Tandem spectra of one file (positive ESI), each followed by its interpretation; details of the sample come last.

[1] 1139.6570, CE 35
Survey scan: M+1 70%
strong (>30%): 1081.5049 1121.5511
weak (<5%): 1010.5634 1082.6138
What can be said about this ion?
Ion formula probably C60H92KN8O11+. This ion alone may not settle the call. Much of the strong signal is not assigned to this ion. tR 26.9 min.

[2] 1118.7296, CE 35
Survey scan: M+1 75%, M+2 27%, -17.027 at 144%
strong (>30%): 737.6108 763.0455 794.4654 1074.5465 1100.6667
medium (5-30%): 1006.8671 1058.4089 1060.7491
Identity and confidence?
Ion formula probably C60H96N9O11+. This ion alone may not settle the call. Confidence 0.77. tR 27.0 min.

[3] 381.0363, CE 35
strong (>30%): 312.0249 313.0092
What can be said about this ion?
Reads as inorganic or metal-containing ion. A better scan would help confirm this. Confidence 0.78. tR 27.3 min.

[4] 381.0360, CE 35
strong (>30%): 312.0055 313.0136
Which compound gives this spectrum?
Reads as inorganic or metal-containing ion. A better scan would help confirm this. Confidence 0.78. tR 27.3 min.

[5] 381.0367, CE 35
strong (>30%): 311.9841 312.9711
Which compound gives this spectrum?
Reads as inorganic or metal-containing ion. A better scan would help confirm this. Confidence 0.78. tR 27.3 min.

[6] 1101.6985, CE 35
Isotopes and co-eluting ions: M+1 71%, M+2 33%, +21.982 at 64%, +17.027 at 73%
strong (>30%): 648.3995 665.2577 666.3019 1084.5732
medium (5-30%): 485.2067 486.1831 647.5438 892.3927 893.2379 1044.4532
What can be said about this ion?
Tentatively Aureobasidin A, CCC(C)C1NC(=O)C2CCCN2C(=O)C(Cc2ccccc2)N(C)C(=O)C(Cc2ccccc2)NC(=O)C(C(C)C)N(C)C(=O)C(C(C)CC)OC(=O)C(C(C)(C)O)N(C)C(=O)C(CC(C)C)NC(=O)C(C(C)C)N(C)C1=O or a related isomer (C60H92N8O11, [M+H]+). A better scan would help confirm this. Confidence 0.55. tR 27.4 min.
Chance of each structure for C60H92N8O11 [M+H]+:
0.55 Aureobasidin A, CCC(C)C1NC(=O)C2CCCN2C(=O)C(Cc2ccccc2)N(C)C(=O)C(Cc2ccccc2)NC(=O)C(C(C)C)N(C)C(=O)C(C(C)CC)OC(=O)C(C(C)(C)O)N(C)C(=O)C(CC(C)C)NC(=O)C(C(C)C)N(C)C1=O
0.45 not listed
Peaks:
665.2577 = C32H37N6O10+

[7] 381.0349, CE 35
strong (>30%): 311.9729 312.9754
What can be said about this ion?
Reads as inorganic or metal-containing ion. A better scan would help confirm this. Confidence 0.78. tR 27.4 min.

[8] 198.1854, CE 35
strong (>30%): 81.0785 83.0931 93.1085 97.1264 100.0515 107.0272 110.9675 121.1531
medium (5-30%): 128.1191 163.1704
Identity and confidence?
Ion formula probably C12H24NO+. A better scan would help confirm this. Much of the strong signal is not assigned to this ion. tR 27.4 min.

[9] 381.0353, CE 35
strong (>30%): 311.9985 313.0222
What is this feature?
Reads as inorganic or metal-containing ion. A better scan would help confirm this. Confidence 0.78. tR 27.4 min.

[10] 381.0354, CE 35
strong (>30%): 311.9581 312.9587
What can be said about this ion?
Reads as inorganic or metal-containing ion. A better scan would help confirm this. Confidence 0.78. tR 27.4 min.

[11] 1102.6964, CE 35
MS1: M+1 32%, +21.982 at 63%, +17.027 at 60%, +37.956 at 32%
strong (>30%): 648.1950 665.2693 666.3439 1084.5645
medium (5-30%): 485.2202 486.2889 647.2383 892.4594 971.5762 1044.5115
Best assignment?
Tentatively Aureobasidin A, CCC(C)C1NC(=O)C2CCCN2C(=O)C(Cc2ccccc2)N(C)C(=O)C(Cc2ccccc2)NC(=O)C(C(C)C)N(C)C(=O)C(C(C)CC)OC(=O)C(C(C)(C)O)N(C)C(=O)C(CC(C)C)NC(=O)C(C(C)C)N(C)C1=O or a related isomer (C60H92N8O11, [M+H]+). The selected precursor is its M+1 isotope peak. Confidence 0.55. tR 27.5 min.

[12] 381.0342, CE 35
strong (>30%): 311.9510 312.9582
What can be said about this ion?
Reads as inorganic or metal-containing ion. A better scan would help confirm this. Confidence 0.78. tR 27.6 min.

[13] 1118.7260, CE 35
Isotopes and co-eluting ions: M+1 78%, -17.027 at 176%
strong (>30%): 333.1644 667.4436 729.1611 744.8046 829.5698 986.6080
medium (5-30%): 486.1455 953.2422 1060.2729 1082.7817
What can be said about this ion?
Ion formula probably C60H96N9O11+. This ion alone may not settle the call. Confidence 0.67. tR 27.6 min.

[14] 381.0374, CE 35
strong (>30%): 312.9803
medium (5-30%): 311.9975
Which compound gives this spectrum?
Reads as inorganic or metal-containing ion. A better scan would help confirm this. Confidence 0.78. tR 27.7 min.

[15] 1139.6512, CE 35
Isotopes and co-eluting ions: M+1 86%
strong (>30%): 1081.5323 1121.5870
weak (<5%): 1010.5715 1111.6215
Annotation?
Ion formula probably C60H92KN8O11+. This ion alone may not settle the call. Much of the strong signal is not assigned to this ion. tR 27.8 min.

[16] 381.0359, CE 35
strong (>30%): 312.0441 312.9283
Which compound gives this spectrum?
Reads as inorganic or metal-containing ion. A better scan would help confirm this. Confidence 0.78. tR 27.9 min.

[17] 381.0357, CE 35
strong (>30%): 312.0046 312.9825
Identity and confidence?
Reads as inorganic or metal-containing ion. A better scan would help confirm this. Confidence 0.78. tR 27.9 min.

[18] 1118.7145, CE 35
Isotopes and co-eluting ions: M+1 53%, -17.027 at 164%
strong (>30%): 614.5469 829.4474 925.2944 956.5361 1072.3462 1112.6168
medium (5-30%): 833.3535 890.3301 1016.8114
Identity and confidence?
Ion formula probably C60H96N9O11+. This ion alone may not settle the call. Much of the strong signal is not assigned to this ion. tR 27.9 min.

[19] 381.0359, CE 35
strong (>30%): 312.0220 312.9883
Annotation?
Reads as inorganic or metal-containing ion. A better scan would help confirm this. Confidence 0.78. tR 28.0 min.

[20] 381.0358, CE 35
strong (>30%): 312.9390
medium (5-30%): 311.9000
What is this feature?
Reads as inorganic or metal-containing ion. A better scan would help confirm this. Confidence 0.78. tR 28.1 min.

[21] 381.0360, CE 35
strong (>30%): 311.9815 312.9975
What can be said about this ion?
Reads as inorganic or metal-containing ion. A better scan would help confirm this. Confidence 0.78. tR 28.1 min.

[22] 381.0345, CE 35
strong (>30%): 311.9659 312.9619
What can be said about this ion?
Reads as inorganic or metal-containing ion. A better scan would help confirm this. Confidence 0.78. tR 28.2 min.

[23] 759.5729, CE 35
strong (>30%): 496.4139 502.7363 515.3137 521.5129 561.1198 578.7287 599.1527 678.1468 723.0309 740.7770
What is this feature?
Ion formula probably C42H81NO8P+. The selected precursor is its M+1 isotope peak. tR 29.5 min.

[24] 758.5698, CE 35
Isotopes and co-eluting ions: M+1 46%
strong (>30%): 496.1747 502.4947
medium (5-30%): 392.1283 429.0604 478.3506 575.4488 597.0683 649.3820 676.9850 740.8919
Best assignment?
Ion formula probably C42H81NO8P+. A better scan would help confirm this. tR 29.6 min.

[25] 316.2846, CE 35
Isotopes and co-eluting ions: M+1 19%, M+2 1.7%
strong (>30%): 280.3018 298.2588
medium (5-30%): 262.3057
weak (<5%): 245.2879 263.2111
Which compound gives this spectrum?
Ion formula probably C18H38NO3+. A better scan would help confirm this. Much of the strong signal is not assigned to this ion. tR 30.4 min.

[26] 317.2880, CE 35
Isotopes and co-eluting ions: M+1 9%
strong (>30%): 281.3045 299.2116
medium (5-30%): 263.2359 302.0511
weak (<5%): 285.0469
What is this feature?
Ion formula probably C18H38NO3+. The selected precursor is its M+1 isotope peak. tR 30.4 min.

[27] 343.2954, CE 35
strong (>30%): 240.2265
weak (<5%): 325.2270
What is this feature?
Ion formula C19H39N2O3+; adduct and structure open. A better scan would help confirm this. Much of the strong signal is not assigned to this ion. tR 30.8 min.

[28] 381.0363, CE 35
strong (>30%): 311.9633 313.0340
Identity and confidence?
Reads as inorganic or metal-containing ion. A better scan would help confirm this. Confidence 0.78. tR 30.8 min.

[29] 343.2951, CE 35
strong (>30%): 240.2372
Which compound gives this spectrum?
Ion formula C19H39N2O3+; adduct and structure open. A better scan would help confirm this. Much of the strong signal is not assigned to this ion. tR 30.8 min.

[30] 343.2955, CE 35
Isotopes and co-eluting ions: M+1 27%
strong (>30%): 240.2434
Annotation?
Ion formula C19H39N2O3+; adduct and structure open. A better scan would help confirm this. Confidence 0.96. tR 30.9 min.

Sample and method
Listed for the study as a whole: Solanum lycopersicum, Solanum peruvianum, Solanum pennellii, Solanum galapagense
Instrument: LTQ-FT (Thermo Fisher Scientific)
Run details: cultivar: LA1408; tissue: fruit; organism: Solanum galapagense
Dataset: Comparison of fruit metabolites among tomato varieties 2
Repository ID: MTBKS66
